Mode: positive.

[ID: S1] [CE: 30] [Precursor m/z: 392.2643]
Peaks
> 57.070|12 C4H9+
> 71.085|13 C5H11+
> 72.089|6
> 88.112|13 C5H14N+
> 95.048|7 C6H7O+
> 97.065|9 C6H9O+
> 123.080|6 C8H11O+
> 149.023|100 C8H5O3+
> 150.027|47
> 167.034|18 C8H7O4+
> 273.274|7
> 315.827|7
Annotation: Ion formula probably C19H38NO7+. Another ion of the same compound would help confirm this. Estimated probability 0.79. The spectrum may be mixed. tR 7.1 min.

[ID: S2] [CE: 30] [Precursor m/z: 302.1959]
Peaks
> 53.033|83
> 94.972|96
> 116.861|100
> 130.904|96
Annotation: Ion formula probably C15H28NO5+. This scan alone may not settle the call. Much of the strong signal is not assigned to this ion. tR 7.1 min.

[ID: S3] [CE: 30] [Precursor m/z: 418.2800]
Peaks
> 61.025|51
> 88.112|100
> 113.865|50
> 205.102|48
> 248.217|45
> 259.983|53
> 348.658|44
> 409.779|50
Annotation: Ion formula probably C21H40NO7+. This scan alone may not settle the call. Much of the strong signal is not assigned to this ion. The spectrum may be mixed. tR 7.1 min.

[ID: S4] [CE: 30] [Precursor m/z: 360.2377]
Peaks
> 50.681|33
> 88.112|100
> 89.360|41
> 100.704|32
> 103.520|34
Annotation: Ion formula probably C18H34NO6+. This scan alone may not settle the call. Much of the strong signal is not assigned to this ion. The spectrum may be mixed. tR 7.1 min.

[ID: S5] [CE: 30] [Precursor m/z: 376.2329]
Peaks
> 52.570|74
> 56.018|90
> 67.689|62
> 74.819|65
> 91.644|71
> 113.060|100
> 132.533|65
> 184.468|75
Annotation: Ion formula probably C18H34NO7+. This scan alone may not settle the call. Much of the strong signal is not assigned to this ion. tR 7.1 min.

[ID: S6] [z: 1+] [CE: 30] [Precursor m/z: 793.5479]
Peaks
> 86.097|4 C5H12N+
> 184.073|100 C5H15NO4P+
> 185.077|30
> 186.078|17
Annotation: Tentatively the lipid PC 36:7 (C44H74NO8P, [M+NH4]+). This scan alone may not settle the call. Estimated probability 0.66. tR 7.1 min.

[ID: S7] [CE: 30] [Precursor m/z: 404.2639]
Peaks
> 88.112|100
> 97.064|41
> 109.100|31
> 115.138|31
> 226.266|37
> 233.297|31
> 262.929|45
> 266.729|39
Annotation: Ion formula probably C20H38NO7+. This scan alone may not settle the call. tR 7.1 min.

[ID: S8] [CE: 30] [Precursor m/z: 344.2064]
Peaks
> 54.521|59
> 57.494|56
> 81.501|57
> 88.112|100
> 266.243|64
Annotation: Ion formula probably C17H30NO6+. Another ion of the same compound would help confirm this. Much of the strong signal is not assigned to this ion. tR 7.1 min.

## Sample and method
Organism or sample type: Caenorhabditis elegans
Mass spectrometer: Thermo Orbitrap ID-X Tribrid
Sample: material: whole worms (day 1 adults); method: positive mode lipidomics, C18; genotype: wild type; time: day 1 adult; medium: NGM plates with OP50, 51 mM NaCl; sample source: C.Elegans tissue
Study: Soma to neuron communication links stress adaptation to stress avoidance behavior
